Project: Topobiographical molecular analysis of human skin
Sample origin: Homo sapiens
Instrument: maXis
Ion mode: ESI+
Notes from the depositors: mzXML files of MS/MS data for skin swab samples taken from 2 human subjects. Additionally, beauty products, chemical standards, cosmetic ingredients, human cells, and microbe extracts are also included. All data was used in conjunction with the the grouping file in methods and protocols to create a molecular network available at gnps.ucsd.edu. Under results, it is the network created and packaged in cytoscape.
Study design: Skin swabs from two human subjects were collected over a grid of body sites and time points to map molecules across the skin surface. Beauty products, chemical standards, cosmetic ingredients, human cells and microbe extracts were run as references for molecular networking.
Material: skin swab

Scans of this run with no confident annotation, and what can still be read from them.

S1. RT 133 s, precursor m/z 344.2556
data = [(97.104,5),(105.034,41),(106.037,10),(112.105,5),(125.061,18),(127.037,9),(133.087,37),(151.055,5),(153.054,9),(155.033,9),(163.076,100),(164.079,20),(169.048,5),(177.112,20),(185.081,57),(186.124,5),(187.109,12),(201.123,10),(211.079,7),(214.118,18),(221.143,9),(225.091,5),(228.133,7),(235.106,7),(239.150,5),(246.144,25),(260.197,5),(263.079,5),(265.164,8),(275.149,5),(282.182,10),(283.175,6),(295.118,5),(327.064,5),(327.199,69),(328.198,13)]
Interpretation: Best ion formula, uncertain: C22H34NO2+. This scan alone may not settle the call.
Peak assignments: m/z 282.182 C19H24NO+ loss of C3H10O; m/z 260.197 C17H26NO+ loss of C5H8O; m/z 187.109 C13H15O+; m/z 163.076 C10H11O2+; m/z 125.061 C7H9O2+; m/z 105.034 C7H5O+

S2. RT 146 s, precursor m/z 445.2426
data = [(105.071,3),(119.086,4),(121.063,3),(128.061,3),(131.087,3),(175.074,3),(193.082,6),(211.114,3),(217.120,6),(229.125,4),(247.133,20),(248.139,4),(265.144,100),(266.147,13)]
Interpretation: Best ion formula, uncertain: C22H37O9+.
Peak assignments: m/z 265.144 C15H21O4+; m/z 217.120 C14H17O2+; m/z 119.086 C9H11+

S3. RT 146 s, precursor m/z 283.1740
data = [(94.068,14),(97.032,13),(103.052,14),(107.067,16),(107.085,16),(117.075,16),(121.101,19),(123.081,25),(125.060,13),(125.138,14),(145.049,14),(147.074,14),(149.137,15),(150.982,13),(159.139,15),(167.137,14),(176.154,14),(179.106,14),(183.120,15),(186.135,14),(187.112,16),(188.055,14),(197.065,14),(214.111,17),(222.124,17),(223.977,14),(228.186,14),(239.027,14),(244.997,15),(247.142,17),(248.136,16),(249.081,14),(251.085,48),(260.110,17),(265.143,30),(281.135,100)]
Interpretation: Best ion formula, uncertain: C12H27O7+. The call may need more than this one scan.

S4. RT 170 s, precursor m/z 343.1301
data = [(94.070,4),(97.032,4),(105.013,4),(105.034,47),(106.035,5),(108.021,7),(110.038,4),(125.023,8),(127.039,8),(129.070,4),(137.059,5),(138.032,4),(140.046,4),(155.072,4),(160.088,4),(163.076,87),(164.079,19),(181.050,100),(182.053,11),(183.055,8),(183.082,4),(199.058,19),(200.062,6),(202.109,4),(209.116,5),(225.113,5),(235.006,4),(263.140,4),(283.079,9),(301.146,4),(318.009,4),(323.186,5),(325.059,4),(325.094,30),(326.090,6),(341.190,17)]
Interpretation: Best ion formula, uncertain: C13H24N2NaO5S+. The call may need more than this one scan.
Peak assignments: m/z 263.140 C11H23N2O3S+ loss of C2HNaO2; m/z 209.116 C12H17O3+; m/z 163.076 C10H11O2+; m/z 137.059 C8H9O2+; m/z 127.039 C6H7O3+; m/z 125.023 C6H5O3+; m/z 105.034 C7H5O+

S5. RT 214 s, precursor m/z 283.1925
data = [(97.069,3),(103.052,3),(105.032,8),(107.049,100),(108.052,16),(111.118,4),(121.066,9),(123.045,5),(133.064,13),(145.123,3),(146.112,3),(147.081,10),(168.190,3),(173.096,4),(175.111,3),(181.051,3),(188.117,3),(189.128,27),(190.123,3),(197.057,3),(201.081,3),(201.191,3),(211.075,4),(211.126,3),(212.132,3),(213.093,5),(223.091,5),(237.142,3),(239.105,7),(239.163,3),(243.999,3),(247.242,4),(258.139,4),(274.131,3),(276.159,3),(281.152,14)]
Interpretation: Best ion formula, uncertain: C16H27O4+. This scan alone may not settle the call.
Peak assignments: m/z 189.128 C13H17O+ loss of C3H10O3; m/z 147.081 C10H11O+; m/z 133.064 C9H9O+; m/z 107.049 C7H7O+; m/z 105.032 C7H5O+

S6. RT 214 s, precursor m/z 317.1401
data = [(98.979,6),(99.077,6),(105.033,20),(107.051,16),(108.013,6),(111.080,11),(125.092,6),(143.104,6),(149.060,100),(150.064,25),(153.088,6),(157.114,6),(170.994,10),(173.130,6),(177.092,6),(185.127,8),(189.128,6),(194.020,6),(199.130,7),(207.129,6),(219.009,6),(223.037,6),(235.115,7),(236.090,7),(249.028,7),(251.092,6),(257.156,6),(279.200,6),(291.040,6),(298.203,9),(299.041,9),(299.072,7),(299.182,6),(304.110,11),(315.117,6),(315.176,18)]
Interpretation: Best ion formula, uncertain: C18H21O5+. Possibly formed in the source.
Peak assignments: m/z 251.092 C13H15O5+ loss of C5H6; m/z 189.128 C13H17O+; m/z 173.130 C13H17+; m/z 149.060 C9H9O2+; m/z 143.104 C8H15O2+; m/z 111.080 C7H11O+; m/z 105.033 C7H5O+

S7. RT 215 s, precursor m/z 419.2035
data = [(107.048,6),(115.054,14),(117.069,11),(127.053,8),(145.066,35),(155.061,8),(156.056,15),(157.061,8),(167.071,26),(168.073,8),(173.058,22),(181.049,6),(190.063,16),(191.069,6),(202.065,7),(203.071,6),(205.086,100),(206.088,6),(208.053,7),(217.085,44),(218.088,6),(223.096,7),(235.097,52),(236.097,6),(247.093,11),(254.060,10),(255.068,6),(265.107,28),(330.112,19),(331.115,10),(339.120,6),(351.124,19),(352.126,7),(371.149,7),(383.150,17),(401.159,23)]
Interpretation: Likely metal adduct ion.

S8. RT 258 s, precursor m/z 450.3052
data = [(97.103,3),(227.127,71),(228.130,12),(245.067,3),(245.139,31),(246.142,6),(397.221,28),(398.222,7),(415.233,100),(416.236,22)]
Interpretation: Best ion formula, uncertain: C22H44NO8+. Some main peaks are unassigned, so the spectrum may be mixed.

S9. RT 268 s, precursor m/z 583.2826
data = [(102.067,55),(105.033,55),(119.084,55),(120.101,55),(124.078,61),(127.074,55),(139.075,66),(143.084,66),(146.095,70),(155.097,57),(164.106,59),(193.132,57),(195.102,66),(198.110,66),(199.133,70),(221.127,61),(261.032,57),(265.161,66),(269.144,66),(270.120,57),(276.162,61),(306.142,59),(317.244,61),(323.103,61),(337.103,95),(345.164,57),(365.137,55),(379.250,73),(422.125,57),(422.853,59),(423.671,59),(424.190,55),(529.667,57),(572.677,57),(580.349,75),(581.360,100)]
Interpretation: Best ion formula, uncertain: C38H40NaO4+. Another ion of the same compound would help confirm this.

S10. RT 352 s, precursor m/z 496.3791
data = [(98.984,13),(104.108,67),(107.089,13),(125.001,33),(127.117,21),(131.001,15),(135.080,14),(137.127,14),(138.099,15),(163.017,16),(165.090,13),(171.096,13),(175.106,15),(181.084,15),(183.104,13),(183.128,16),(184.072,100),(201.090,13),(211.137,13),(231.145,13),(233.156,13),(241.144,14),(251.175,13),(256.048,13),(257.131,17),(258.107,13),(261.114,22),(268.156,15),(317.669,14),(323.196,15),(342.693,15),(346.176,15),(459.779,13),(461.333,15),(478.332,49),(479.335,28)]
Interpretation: Best ion formula, uncertain: C25H55NO6P+.

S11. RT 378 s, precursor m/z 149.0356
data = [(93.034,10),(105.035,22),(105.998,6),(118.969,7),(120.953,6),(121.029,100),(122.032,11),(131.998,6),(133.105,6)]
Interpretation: Best ion formula, uncertain: C7H5N2O2+. This scan alone may not settle the call.

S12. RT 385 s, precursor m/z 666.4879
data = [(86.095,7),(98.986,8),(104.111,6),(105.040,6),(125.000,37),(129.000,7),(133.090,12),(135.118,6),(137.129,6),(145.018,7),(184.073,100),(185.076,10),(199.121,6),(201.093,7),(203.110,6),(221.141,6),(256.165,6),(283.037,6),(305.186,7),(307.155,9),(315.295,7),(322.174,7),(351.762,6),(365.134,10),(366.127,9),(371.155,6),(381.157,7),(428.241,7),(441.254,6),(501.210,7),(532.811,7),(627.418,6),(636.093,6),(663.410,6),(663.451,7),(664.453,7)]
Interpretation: Likely the lipid LPC 30:4 (C38H70NO7P, [M+H-H2O]+).
Peak assignments: m/z 371.155 C18H28O6P+; m/z 322.174 C14H29NO5P+; m/z 135.118 C10H15+; m/z 125.000 C2H6O4P+; m/z 86.095 C5H12N+

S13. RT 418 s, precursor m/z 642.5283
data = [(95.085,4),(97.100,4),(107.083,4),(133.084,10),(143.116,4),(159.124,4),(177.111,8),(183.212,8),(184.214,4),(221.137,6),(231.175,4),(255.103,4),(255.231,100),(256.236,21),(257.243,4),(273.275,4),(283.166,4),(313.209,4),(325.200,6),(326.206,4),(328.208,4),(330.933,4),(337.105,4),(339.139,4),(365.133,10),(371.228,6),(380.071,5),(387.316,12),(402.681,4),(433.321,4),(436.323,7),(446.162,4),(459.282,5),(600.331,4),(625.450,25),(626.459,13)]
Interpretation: Best ion formula, uncertain: C37H72NO7+.
Peak assignments: m/z 436.323 C22H46NO7+; m/z 325.200 C18H29O5+; m/z 283.166 C19H23O2+; m/z 255.231 C16H31O2+; m/z 97.100 C7H13+
Chance of each structure for C37H68O7 [M+NH4]+: Squamoxinone, CCCCCCCCCCCCC(O)C1CCC(C(O)CCCCCC(O)CCCCCCC2CC(CC(C)=O)C(=O)O2)O1 4%; Annomontacin, CCCCCCCCCCCCC(O)C1CCC(C(O)CCCCCCC(O)CCCCCC(O)CC2=CC(C)OC2=O)O1 4%; Rollinecin a, CCCCCCCCCCCCC(O)C1CCC(C(O)CCC(O)CCCCCCCCCC(O)CC2=CC(C)OC2=O)O1 4%; not listed 88%

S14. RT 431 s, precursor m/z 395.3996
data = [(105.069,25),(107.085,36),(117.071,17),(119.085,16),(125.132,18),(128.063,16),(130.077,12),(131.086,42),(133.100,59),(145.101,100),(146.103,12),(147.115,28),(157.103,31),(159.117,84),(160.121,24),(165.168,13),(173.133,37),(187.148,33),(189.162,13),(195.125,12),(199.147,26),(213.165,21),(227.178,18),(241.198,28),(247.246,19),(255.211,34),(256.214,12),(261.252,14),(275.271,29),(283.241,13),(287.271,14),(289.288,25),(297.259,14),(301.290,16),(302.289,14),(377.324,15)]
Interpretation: Best ion formula, uncertain: C25H51N2O+.

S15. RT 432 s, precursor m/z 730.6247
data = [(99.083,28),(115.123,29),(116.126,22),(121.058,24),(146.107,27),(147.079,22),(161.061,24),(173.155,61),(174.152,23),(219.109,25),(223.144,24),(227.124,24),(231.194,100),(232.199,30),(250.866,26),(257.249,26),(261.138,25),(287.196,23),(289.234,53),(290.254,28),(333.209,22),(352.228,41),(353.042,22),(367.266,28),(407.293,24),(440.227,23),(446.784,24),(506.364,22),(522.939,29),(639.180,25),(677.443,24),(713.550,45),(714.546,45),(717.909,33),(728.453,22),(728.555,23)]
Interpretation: Best ion formula, uncertain: C42H84NO8+. Another ion of the same compound would help confirm this.
